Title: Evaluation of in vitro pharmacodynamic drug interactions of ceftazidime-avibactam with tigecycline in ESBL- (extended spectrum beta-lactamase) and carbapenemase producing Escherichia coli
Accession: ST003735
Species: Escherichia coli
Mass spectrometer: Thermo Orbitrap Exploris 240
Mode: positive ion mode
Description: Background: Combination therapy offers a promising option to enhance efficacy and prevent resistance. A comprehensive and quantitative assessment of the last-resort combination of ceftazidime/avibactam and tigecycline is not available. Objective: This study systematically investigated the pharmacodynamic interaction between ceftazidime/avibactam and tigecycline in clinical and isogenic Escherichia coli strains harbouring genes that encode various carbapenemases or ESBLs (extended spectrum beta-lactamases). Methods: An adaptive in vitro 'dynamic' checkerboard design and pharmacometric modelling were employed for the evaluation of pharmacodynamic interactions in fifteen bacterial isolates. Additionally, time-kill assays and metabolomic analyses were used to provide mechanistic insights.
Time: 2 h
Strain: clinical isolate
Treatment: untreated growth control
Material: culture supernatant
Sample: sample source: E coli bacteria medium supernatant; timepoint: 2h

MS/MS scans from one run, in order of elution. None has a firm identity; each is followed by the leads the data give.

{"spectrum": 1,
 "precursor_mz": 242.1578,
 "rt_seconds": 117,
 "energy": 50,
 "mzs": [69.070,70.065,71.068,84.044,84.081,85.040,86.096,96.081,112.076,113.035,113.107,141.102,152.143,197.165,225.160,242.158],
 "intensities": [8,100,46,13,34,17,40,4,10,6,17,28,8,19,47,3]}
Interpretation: Composition C12H21N2O3+; not identified further. What was isolated is the M+1 isotope of that ion. The spectrum may be mixed.

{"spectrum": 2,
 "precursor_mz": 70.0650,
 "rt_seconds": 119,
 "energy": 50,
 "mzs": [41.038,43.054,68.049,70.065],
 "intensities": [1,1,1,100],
 "ion": ["C3H5+ (CH3N lost)","C3H7+ (HCN lost)","","C4H8N+ precursor"]}
Interpretation: Composition C4H8N+; not identified further.

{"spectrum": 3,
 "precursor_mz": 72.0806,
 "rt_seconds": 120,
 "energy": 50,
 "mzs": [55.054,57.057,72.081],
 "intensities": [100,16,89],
 "ion": ["C4H7+ (NH3 lost)","","C4H10N+ precursor"]}
Interpretation: Composition C4H10N+; not identified further.

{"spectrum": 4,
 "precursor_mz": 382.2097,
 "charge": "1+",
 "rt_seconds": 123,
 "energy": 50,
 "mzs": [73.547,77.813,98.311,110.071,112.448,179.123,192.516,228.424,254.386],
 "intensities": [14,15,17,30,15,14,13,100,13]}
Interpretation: Composition C17H33KN3O4+; not identified further. Another ion of the same compound would help confirm this. Much of the strong signal is not assigned to this ion.

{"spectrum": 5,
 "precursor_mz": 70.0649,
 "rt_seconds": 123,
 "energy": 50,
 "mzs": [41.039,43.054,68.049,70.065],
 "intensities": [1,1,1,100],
 "ion": ["C3H5+ (CH3N lost)","C3H7+ (HCN lost)","","C4H8N+ precursor"]}
Interpretation: Composition C4H8N+; not identified further.

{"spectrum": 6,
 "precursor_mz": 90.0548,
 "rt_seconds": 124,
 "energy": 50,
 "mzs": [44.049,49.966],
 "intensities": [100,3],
 "ion": ["C2H6N+ (CH2O2 lost)",""]}
Interpretation: [M+H]+ of C3H7NO2; best candidate, uncertain: Sarcosine, CNCC(=O)O.
Possible structures for C3H7NO2 [M+H]+ (probability): Sarcosine, CNCC(=O)O (52%); not listed (48%)

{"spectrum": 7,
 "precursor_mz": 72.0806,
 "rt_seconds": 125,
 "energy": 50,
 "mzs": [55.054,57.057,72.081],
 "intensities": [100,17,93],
 "ion": ["C4H7+ (NH3 lost)","","C4H10N+ precursor"]}
Interpretation: Composition C4H10N+; not identified further. May be an in-source fragment.

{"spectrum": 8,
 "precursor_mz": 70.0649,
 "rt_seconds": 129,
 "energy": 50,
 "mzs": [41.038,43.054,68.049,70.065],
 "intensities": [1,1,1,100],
 "ion": ["C3H5+ (CH3N lost)","C3H7+ (HCN lost)","","C4H8N+ precursor"]}
Interpretation: Composition C4H8N+; not identified further.

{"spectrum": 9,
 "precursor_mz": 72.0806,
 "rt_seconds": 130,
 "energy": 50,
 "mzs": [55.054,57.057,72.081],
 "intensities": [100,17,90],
 "ion": ["C4H7+ (NH3 lost)","","C4H10N+ precursor"]}
Interpretation: Composition C4H10N+; not identified further. May be an in-source fragment.

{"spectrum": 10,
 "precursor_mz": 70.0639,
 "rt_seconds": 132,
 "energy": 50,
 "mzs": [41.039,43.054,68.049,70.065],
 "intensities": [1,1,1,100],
 "ion": ["C3H5+ (CH3N lost)","C3H7+ (HCN lost)","","C4H8N+ precursor"]}
Interpretation: Tentative composition C4H8N+.

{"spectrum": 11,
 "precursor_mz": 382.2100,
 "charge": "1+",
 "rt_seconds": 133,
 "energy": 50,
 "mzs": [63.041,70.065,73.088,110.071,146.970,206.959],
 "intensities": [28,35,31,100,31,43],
 "ion": ["","C4H8N+","","C5H8N3+","",""]}
Interpretation: Tentatively Leu-Ile-Val, CCC(C)C(NC(=O)C(N)CC(C)C)C(=O)NC(C(=O)O)C(C)C or a related isomer (C17H33N3O4, [M+K]+). Another ion of the same compound would help confirm this.

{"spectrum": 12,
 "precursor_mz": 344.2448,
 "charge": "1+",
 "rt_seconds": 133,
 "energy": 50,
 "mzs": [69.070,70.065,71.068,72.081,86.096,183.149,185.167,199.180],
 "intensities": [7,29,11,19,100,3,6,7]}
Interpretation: Small ions: 86.096 C5H12N+, 72.081 C4H10N+, 70.065 C4H8N+, 69.070 C5H9+. The spectrum may be mixed.

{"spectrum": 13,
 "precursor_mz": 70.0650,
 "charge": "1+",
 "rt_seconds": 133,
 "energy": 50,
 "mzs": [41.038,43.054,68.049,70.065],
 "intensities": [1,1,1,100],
 "ion": ["C3H5+ (CH3N lost)","C3H7+ (HCN lost)","","C4H8N+ precursor"]}
Interpretation: Composition C4H8N+; not identified further.

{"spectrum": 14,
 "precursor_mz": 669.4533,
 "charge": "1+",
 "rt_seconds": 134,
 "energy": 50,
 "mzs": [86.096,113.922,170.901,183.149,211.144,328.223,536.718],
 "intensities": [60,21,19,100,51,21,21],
 "ion": ["C5H12N+","","","C10H19N2O+","C11H19N2O2+","C16H30N3O4+",""]}
Interpretation: Tentative composition C33H61N6O8+. This scan alone may not settle the call.

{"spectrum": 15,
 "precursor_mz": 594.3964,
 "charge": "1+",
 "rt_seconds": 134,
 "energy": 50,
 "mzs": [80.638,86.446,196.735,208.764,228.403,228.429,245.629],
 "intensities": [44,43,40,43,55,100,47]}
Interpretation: Tentative composition C29H52N7O6+. This scan alone may not settle the call. Much of the strong signal is not assigned to this ion.
